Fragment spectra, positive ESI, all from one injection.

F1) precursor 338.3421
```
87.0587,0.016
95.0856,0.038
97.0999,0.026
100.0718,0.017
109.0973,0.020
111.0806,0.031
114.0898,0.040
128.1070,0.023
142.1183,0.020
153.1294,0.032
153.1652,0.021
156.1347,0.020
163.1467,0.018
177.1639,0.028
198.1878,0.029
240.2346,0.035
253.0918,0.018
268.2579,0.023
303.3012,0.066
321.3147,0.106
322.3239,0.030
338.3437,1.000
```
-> Likely the lipid FA 22:1 amide (C22H43NO, [M+H]+). tR 8.3 min.

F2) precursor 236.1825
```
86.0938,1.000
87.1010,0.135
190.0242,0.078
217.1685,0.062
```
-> Best ion formula, uncertain: C14H23N2O+. What was isolated is the M+1 isotope of that ion. tR 8.4 min.

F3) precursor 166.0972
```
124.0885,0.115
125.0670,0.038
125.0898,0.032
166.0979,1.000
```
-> Best ion formula, uncertain: C8H12N3O+. This scan alone may not settle the call. tR 8.5 min.

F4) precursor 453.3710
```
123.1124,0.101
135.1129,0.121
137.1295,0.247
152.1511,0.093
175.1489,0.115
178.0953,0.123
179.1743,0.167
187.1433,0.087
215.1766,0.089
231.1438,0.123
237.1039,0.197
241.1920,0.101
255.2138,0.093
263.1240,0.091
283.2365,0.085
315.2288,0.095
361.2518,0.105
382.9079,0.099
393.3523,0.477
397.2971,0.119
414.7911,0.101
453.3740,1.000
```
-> Best ion formula, uncertain: C31H49O2+. tR 8.8 min.

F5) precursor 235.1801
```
86.0952,0.183 <C5H12N+>
148.0817,0.012
168.0374,0.008
192.1240,0.007
219.1777,0.010
235.1811,1.000 <C14H23N2O+ (precursor)>
```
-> C14H23N2O+; most likely C14H22N2O as [M+H]+. No structure assigned. tR 8.8 min.

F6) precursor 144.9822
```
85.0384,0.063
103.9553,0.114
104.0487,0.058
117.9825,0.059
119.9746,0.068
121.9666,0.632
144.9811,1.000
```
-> Reads as inorganic or metal-containing ion. tR 9.2 min.

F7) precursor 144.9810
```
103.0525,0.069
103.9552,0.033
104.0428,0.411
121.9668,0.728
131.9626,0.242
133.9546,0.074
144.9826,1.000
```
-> Best ion formula, uncertain: C2H7ClO3P+. This scan alone may not settle the call. Some main peaks are unassigned, so the spectrum may be mixed. tR 9.2 min.

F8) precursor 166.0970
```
82.0191,0.025
124.0864,0.205 <C6H10N3+ loss of C2H2O>
125.0732,0.044
148.0847,0.074
166.0978,1.000 <C8H12N3O+ (precursor)>
```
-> C8H12N3O+; most likely C8H11N3O as [M+H]+. No structure assigned. tR 9.3 min.
Chance of each structure for C8H11N3O [M+H]+: CC(=O)Nc1ccc(C)c(N)n1 (in silico): 0.07; CC(=O)Nc1nc(N)ccc1C (in silico): 0.03; CC(=O)Nc1c(N)cccc1N (in silico): 0.03; other: 0.87

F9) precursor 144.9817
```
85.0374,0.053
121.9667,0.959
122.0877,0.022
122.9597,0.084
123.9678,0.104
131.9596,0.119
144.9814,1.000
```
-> Reads as inorganic or metal-containing ion. tR 9.5 min.

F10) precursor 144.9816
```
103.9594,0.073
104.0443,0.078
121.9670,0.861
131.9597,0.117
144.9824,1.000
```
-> Reads as inorganic or metal-containing ion. tR 9.6 min.

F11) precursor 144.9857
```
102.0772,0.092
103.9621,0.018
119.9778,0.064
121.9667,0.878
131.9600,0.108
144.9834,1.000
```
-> Reads as inorganic or metal-containing ion. This scan alone may not settle the call. tR 9.8 min.

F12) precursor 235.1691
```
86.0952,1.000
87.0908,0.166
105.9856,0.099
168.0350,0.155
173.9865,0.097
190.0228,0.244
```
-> By mass alone: 87.0908 C4H11N2+, 86.0952 C5H12N+. Possible markers: 86.0952 (leucine or isoleucine immonium). tR 9.9 min.

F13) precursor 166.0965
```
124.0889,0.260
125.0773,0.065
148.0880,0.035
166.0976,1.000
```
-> C8H12N3O+; most likely C8H11N3O as [M+H]+. No structure assigned. tR 9.9 min.

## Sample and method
Organism or sample type: Homo sapiens
Instrument: maXis
Preparation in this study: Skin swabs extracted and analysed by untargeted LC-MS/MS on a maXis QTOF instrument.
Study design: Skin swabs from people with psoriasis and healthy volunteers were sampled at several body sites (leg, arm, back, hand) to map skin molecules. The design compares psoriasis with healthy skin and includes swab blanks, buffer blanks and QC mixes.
Material: skin swab
Clinical group: psoriasis
Study: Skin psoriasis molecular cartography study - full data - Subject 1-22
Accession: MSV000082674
